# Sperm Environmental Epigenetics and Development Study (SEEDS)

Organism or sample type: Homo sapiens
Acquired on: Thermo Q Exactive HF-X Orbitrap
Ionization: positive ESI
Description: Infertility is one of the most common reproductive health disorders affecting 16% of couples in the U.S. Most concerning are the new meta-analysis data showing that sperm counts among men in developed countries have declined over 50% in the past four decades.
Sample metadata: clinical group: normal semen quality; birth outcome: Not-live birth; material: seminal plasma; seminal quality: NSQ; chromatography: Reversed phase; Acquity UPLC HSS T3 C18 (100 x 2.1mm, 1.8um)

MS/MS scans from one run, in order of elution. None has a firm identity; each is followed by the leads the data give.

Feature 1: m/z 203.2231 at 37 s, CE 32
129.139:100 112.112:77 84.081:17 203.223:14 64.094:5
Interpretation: Ion C10H27N4+, likely [M+H]+ of C10H26N4; structure open. Class: Organonitrogen compounds. Confidence 0.99. The spectrum may be mixed.
Candidates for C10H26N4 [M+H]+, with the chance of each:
Spermine, NCCCNCCCCNCCCN, p=0.30
other, p=0.70
Peaks:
203.223 C10H27N4+ precursor
129.139 C7H17N2+ loss of C3H10N2
84.081 C5H10N+

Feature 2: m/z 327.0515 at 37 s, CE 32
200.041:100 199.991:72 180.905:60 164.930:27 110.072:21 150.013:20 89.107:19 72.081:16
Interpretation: Reads as inorganic or metal-containing ion. A better scan would help confirm this. Confidence 0.78.

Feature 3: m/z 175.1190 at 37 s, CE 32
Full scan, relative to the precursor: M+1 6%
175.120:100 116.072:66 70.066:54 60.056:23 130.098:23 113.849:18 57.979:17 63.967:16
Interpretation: [M+H]+ of C6H14N4O2; best candidate, uncertain: Arginine, NC(N)=NCCCC(N)C(=O)O. Class: Carboxylic acids and derivatives. A better scan would help confirm this. Confidence 0.56.
Candidates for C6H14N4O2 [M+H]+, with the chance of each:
Arginine, NC(N)=NCCCC(N)C(=O)O, p=0.56
other, p=0.44
Peaks:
175.120 C6H15N4O2+ precursor
130.098 C5H12N3O+ loss of CH3NO
116.072 C5H10NO2+ loss of CH5N3
70.066 C4H8N+

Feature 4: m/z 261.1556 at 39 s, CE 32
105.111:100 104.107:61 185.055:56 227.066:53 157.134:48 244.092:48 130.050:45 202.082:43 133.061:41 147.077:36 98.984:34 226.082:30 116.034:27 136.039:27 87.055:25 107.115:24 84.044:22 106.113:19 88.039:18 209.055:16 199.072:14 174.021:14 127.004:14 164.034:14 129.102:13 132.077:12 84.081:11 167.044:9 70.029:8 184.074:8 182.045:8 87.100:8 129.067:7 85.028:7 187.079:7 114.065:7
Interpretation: The ion is C10H21N4O4+. A better scan would help confirm this.

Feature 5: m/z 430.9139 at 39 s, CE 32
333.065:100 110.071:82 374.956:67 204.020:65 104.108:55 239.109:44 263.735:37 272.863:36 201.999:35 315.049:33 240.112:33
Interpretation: Reads as inorganic or metal-containing ion. A better scan would help confirm this. Confidence 0.78.

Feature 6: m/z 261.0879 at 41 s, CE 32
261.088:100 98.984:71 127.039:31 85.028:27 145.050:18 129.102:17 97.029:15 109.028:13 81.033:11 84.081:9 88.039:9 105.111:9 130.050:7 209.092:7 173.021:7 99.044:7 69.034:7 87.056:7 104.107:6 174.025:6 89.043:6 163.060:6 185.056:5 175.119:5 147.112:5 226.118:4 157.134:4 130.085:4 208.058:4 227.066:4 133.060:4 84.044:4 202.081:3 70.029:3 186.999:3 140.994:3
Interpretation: Formula candidates: C8H18N2NaO4S+ 0.14. Low-mass fragments fit 145.050 C6H9O4+, 127.039 C6H7O3+, 109.028 C6H5O2+, 99.044 C5H7O2+, 97.029 C5H5O2+, 88.039 C3H6NO2+, 87.056 C3H7N2O+, 85.028 C4H5O2+, 84.044 C4H6NO+, 81.033 C5H5O+, 69.034 C4H5O+. The spectrum may be mixed.

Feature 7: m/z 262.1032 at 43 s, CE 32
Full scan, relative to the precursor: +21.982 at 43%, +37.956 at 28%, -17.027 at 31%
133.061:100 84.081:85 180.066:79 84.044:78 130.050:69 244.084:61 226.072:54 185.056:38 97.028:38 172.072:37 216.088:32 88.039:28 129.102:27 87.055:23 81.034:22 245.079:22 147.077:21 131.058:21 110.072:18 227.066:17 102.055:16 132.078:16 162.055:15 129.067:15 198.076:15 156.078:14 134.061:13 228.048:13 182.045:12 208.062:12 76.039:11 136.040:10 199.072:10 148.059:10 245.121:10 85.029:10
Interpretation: Precursor loses H2O + NH3 to 227.066, C5H7NO3 to 133.061. Low-mass fragments fit 172.072 C6H10N3O3+, 147.077 C5H11N2O3+, 130.050 C5H8NO3+, 102.055 C4H8NO2+, 97.028 C5H5O2+, 88.039 C3H6NO2+, 87.055 C3H7N2O+, 85.029 C4H5O2+, 84.081 C5H10N+, 84.044 C4H6NO+, 81.034 C5H5O+, 76.039 C2H6NO2+. Possible markers: 84.081 (lysine or pipecolate immonium), 84.044 (glutamate or glutamine fragment).

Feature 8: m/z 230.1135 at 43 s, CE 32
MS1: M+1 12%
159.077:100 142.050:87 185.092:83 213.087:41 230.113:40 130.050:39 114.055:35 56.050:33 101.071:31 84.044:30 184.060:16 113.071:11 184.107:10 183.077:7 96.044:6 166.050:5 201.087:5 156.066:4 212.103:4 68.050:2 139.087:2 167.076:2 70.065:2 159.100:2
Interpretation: Tentative composition C9H16N3O4+. Confidence 0.79.
Peaks:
230.113 C9H16N3O4+ precursor
213.087 C9H13N2O4+ loss of NH3
201.087 C8H13N2O4+ loss of CH3N
185.092 C8H13N2O3+ loss of CH3NO
184.107 C8H14N3O2+ loss of CH2O2
184.060 C8H10NO4+ loss of CH6N2
183.077 C8H11N2O3+ loss of CH5NO
166.050 C8H8NO3+ loss of CH8N2O
159.077 C6H11N2O3+ loss of C3H5NO
156.066 C7H10NO3+ loss of C2H6N2O
142.050 C6H8NO3+ loss of C3H8N2O
130.050 C5H8NO3+
114.055 C5H8NO2+
113.071 C5H9N2O+
101.071 C4H9N2O+
96.044 C5H6NO+
84.044 C4H6NO+
56.050 C3H6N+

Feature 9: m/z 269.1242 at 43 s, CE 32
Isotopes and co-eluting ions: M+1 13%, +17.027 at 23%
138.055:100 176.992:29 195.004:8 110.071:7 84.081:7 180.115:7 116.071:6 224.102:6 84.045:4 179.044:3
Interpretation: Tentative composition C11H17N4O4+. Confidence 0.58.
Peaks:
138.055 C7H8NO2+
116.071 C5H10NO2+
110.071 C5H8N3+
84.081 C5H10N+
84.045 C4H6NO+

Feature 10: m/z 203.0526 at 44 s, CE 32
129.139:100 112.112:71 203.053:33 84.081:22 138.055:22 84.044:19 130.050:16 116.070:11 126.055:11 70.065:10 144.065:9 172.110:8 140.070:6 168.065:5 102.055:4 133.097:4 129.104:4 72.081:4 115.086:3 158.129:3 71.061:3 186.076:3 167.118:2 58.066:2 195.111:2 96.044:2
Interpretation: Low-mass fragments fit 138.055 C7H8NO2+, 130.050 C5H8NO3+, 126.055 C6H8NO2+, 84.044 C4H6NO+. Possible markers: 84.044 (glutamate or glutamine fragment). The spectrum may be mixed.

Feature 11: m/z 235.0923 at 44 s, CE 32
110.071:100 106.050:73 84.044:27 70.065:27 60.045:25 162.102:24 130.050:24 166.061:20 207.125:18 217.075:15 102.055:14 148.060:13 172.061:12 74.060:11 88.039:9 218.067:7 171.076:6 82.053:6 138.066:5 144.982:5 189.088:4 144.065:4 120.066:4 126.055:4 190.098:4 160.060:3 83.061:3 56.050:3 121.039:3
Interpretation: Ion C8H15N2O6+, likely [M+H]+ of C8H14N2O6; structure open. Class: Carboxylic acids and derivatives. Confidence 0.98. The spectrum may be mixed.
Candidates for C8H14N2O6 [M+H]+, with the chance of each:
NC(CCC(=O)NC(CO)C(=O)O)C(=O)O, p=0.43
H-glu-ser-oh, NC(CCC(=O)O)C(=O)NC(CO)C(=O)O, p=0.05
other, p=0.52
Peaks:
218.067 C8H12NO6+ loss of NH3
189.088 C7H13N2O4+ loss of CH2O2
172.061 C7H10NO4+ loss of CH5NO2
171.076 C7H11N2O3+ loss of CH2O2 + H2O
148.060 C5H10NO4+ loss of C3H5NO2
144.065 C6H10NO3+ loss of C2H5NO3
130.050 C5H8NO3+
106.050 C3H8NO3+
102.055 C4H8NO2+
88.039 C3H6NO2+
84.044 C4H6NO+
74.060 C3H8NO+
70.065 C4H8N+
60.045 C2H6NO+

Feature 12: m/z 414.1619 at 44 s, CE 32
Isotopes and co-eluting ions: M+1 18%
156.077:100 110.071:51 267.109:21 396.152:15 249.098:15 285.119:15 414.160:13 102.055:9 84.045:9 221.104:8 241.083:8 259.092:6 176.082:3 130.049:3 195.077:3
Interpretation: Tentatively NC(CCC(=O)O)C(=O)NC(CCC(=O)O)C(=O)NC(Cc1cnc[nH]1)C(=O)O or a related isomer (C16H23N5O8, [M+H]+). Class: Polypeptides. Confidence 0.64.
Candidates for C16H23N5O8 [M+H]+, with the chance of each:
NC(CCC(=O)O)C(=O)NC(CCC(=O)O)C(=O)NC(Cc1cnc[nH]1)C(=O)O, p=0.64
other, p=0.36
Peaks:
414.160 C16H24N5O8+ precursor
396.152 C16H22N5O7+ loss of H2O
285.119 C11H17N4O5+
267.109 C11H15N4O4+
259.092 C10H15N2O6+
249.098 C11H13N4O3+
241.083 C10H13N2O5+
221.104 C10H13N4O2+
156.077 C6H10N3O2+
110.071 C5H8N3+
102.055 C4H8NO2+
84.045 C4H6NO+

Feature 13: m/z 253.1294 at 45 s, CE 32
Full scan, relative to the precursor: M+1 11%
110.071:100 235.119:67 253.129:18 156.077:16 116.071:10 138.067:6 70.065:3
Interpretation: Tentatively Histidylproline, NC(Cc1c[nH]cn1)C(=O)N1CCCC1C(=O)O or a related isomer (C11H16N4O3, [M+H]+). Class: Carboxylic acids and derivatives. Confidence 0.54.
Candidates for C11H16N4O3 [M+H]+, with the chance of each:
Histidylproline, NC(Cc1c[nH]cn1)C(=O)N1CCCC1C(=O)O, p=0.54
Pro-His, O=C(O)C(Cc1cnc[nH]1)NC(=O)C1CCCN1, p=0.03
other, p=0.43
Peaks:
253.129 C11H17N4O3+ precursor
235.119 C11H15N4O2+ loss of H2O
156.077 C6H10N3O2+ loss of C5H7NO
138.067 C6H8N3O+
116.071 C5H10NO2+
110.071 C5H8N3+

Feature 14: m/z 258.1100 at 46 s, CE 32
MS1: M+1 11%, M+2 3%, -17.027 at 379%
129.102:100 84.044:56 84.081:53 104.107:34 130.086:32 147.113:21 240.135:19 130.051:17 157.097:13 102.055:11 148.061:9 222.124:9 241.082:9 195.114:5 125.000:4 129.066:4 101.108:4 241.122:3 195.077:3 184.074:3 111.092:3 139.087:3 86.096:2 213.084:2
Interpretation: The ion is C8H21NO6P+. Class: Glycerophospholipids. Confidence 0.96.
Peaks:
130.086 C6H12NO2+
130.051 C5H8NO3+
125.000 C2H6O4P+
104.107 C5H14NO+
102.055 C4H8NO2+
84.081 C5H10N+
84.044 C4H6NO+

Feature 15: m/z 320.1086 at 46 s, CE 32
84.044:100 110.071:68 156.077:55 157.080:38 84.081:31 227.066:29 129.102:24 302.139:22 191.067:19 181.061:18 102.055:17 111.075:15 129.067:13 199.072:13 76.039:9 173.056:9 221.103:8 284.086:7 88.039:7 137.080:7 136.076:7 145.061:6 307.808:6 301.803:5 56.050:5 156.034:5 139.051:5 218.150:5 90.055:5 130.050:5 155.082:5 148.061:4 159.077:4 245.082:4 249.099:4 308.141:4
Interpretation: Tentatively Glutamyl-aspartyl-glycine, NC(CCC(=O)O)C(=O)NC(CC(=O)O)C(=O)NCC(=O)O or a related isomer (C11H17N3O8, [M+H]+). Confidence 0.51. The spectrum may be mixed.
Candidates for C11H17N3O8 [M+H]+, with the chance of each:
Glutamyl-aspartyl-glycine, NC(CCC(=O)O)C(=O)NC(CC(=O)O)C(=O)NCC(=O)O, p=0.38
other, p=0.62
Peaks:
227.066 C9H11N2O5+ loss of C2H7NO3
199.072 C8H11N2O4+
191.067 C6H11N2O5+
181.061 C8H9N2O3+
173.056 C6H9N2O4+
159.077 C6H11N2O3+
156.077 C6H10N3O2+
155.082 C7H11N2O2+
148.061 C5H10NO4+
145.061 C5H9N2O3+
139.051 C6H7N2O2+
136.076 C8H10NO+
130.050 C5H8NO3+
129.102 C6H13N2O+
129.067 C5H9N2O2+
110.071 C5H8N3+
102.055 C4H8NO2+
90.055 C3H8NO2+
88.039 C3H6NO2+
84.081 C5H10N+
84.044 C4H6NO+
76.039 C2H6NO2+
56.050 C3H6N+

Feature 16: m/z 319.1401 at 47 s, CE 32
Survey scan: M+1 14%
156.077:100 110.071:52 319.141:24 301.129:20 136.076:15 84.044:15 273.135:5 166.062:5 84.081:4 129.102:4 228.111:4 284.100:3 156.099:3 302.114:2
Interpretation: Likely YH dipeptide, NC(Cc1ccc(O)cc1)C(=O)NC(Cc1cnc[nH]1)C(=O)O or a close isomer (C15H18N4O4, [M+H]+). Class: Carboxylic acids and derivatives. Confidence 0.75.
Candidates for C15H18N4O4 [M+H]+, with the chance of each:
YH dipeptide, NC(Cc1ccc(O)cc1)C(=O)NC(Cc1cnc[nH]1)C(=O)O, p=0.75
other, p=0.25
Peaks:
319.141 C15H19N4O4+ precursor
301.129 C15H17N4O3+ loss of H2O
273.135 C14H17N4O2+ loss of CH2O2
166.062 C7H8N3O2+
156.077 C6H10N3O2+
136.076 C8H10NO+
110.071 C5H8N3+
84.081 C5H10N+
84.044 C4H6NO+
